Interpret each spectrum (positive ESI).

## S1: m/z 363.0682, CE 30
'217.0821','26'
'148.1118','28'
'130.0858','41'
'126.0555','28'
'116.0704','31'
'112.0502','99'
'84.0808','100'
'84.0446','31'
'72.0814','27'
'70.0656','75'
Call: Fragments with one fitting formula: 148.1118 C10H14N+, 126.0555 C6H8NO2+, 116.0704 C5H10NO2+, 112.0502 C4H6N3O+, 84.0808 C5H10N+, 84.0446 C4H6NO+, 72.0814 C4H10N+, 70.0656 C4H8N+. Often a marker: 84.0808 (lysine or pipecolate immonium), 84.0446 (glutamate or glutamine fragment), 70.0656 (proline immonium); isomers are possible. Retention 77 s.

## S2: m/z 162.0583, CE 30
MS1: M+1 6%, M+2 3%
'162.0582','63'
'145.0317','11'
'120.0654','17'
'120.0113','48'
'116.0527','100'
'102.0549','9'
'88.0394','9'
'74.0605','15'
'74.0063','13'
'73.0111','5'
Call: Mass differences fit NH3 to 145.0317, C3H6 to 120.0113, CH2O2 to 116.0527. Main product ions: 120.0113 C3H6NO2S+, 116.0527 C5H10NS+, 74.0605 C3H8NO+, 74.0063 C2H4NS+. [M+H]+ of C6H11NO2S; best candidate, uncertain: S-allyl-L-cysteine, C=CCSCC(N)C(=O)O. Likely class: Carboxylic acids and derivatives. Confidence 0.57. Retention 77 s.
Ranked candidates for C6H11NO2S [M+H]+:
S-allyl-L-cysteine, C=CCSCC(N)C(=O)O (0.57)
6-methylthiomorpholine-3-carboxylic acid, CC1CNC(C(=O)O)CS1 (0.05)
5-methylthiomorpholine-3-carboxylic acid, CC1CSCC(C(=O)O)N1 (0.03)
not listed (0.35)

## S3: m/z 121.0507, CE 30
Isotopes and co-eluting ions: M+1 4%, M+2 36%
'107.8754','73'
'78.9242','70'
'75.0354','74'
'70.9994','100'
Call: Ion formula probably C5H5N4+. Much of the strong signal is not assigned to this ion. Retention 79 s.

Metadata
Acquired on: Thermo Scientific Q Exactive Plus
